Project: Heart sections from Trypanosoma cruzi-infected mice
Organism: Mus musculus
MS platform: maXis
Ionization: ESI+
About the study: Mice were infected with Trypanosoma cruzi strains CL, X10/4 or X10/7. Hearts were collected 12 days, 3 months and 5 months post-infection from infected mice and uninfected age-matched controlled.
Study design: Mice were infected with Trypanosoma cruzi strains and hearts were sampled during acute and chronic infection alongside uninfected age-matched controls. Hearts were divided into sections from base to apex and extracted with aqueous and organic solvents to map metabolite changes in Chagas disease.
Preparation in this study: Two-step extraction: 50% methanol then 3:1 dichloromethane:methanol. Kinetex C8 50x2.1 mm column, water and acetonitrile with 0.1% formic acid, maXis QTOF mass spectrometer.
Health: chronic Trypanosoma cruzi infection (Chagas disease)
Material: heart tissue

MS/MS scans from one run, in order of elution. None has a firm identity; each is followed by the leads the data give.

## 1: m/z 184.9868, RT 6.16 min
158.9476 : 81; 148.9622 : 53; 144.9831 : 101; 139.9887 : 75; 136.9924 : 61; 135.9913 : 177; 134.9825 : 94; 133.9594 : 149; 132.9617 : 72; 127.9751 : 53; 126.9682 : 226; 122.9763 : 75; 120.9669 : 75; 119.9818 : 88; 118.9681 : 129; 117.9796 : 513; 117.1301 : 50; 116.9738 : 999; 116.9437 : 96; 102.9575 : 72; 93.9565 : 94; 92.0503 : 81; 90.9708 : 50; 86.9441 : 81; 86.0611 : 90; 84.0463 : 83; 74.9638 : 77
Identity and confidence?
Reads as inorganic or metal-containing ion. A better scan would help confirm this. Estimated probability 0.78.

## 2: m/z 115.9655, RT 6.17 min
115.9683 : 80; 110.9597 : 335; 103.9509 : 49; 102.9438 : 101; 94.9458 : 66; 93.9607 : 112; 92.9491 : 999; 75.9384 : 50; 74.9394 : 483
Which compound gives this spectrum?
Reads as inorganic or metal-containing ion. Estimated probability 0.80.

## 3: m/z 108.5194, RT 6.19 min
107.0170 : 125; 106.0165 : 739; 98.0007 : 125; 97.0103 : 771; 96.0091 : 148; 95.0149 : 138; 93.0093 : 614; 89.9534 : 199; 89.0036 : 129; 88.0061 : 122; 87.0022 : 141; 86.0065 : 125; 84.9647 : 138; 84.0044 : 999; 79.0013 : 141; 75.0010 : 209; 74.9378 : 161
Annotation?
No confident formula. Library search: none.

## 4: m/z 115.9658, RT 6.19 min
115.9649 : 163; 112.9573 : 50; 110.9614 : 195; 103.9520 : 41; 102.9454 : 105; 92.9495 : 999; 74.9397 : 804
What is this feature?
Reads as inorganic or metal-containing ion. Estimated probability 0.80.

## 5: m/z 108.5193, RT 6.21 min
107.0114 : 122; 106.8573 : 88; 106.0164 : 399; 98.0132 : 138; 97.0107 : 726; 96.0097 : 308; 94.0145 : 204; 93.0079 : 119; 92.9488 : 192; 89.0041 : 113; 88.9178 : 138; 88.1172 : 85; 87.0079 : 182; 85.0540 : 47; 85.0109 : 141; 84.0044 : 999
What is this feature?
No confident formula. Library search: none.

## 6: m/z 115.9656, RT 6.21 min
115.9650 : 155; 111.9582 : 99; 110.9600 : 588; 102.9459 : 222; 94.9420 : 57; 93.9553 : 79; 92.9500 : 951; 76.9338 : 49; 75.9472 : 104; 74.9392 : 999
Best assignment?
Reads as inorganic or metal-containing ion. Estimated probability 0.80.

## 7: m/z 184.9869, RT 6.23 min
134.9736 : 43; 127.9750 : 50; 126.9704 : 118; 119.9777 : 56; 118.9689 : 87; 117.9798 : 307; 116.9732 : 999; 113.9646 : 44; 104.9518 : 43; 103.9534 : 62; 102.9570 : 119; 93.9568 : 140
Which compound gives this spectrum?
Reads as inorganic or metal-containing ion. Estimated probability 0.80.

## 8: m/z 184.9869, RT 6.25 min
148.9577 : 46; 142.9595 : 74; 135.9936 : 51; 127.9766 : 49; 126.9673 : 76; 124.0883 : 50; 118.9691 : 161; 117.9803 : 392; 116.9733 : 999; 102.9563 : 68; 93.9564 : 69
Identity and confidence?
Reads as inorganic or metal-containing ion. Estimated probability 0.80.

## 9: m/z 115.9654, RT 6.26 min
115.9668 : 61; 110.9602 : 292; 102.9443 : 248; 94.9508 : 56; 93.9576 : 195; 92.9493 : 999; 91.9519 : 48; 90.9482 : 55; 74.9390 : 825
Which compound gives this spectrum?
Reads as inorganic or metal-containing ion. Estimated probability 0.80.

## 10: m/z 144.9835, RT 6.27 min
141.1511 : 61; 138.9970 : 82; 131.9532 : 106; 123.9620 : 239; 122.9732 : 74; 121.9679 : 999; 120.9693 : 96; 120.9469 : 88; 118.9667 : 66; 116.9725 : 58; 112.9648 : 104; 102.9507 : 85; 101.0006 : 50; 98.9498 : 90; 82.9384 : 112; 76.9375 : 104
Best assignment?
Ion formula probably C5H2N2NaS+. Much of the strong signal is not assigned to this ion.

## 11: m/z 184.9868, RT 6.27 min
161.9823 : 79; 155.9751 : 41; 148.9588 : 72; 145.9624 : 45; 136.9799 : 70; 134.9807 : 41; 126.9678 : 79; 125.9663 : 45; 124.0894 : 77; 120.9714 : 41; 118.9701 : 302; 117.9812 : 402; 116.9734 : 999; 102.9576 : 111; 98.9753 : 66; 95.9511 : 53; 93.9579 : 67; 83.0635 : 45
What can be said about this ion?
Reads as inorganic or metal-containing ion. A better scan would help confirm this. Estimated probability 0.78.

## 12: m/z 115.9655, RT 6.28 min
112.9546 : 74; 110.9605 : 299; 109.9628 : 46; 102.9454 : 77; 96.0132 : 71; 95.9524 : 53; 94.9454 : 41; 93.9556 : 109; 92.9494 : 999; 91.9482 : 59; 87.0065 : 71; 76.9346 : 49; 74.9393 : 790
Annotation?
Reads as inorganic or metal-containing ion. Estimated probability 0.80.

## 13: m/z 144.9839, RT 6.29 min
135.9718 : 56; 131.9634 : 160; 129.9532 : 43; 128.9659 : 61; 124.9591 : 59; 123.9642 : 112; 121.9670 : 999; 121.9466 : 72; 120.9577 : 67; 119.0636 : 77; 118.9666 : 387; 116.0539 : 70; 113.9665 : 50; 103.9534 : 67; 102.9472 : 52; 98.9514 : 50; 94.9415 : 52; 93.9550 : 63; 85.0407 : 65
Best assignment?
Ion formula probably C5H2N2NaS+. A better scan would help confirm this. Much of the strong signal is not assigned to this ion.

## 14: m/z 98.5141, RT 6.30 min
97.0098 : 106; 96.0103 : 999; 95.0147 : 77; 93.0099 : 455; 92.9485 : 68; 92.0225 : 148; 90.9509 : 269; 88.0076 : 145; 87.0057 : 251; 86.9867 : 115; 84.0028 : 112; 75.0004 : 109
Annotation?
No confident formula. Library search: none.

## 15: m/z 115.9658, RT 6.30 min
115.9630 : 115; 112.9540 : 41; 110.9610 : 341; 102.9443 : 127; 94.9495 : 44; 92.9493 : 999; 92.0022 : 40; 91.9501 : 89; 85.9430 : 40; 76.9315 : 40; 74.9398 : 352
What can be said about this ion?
Reads as inorganic or metal-containing ion. Estimated probability 0.80.

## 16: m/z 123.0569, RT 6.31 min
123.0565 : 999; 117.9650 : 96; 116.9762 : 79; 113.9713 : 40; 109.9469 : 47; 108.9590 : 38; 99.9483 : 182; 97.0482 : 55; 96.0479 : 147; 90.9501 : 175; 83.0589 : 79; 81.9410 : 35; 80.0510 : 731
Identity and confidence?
Losses from the precursor: HCN to 96.0479, HNCO to 80.0510. Low-mass fragments fit 80.0510 C5H6N+. No confident formula. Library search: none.
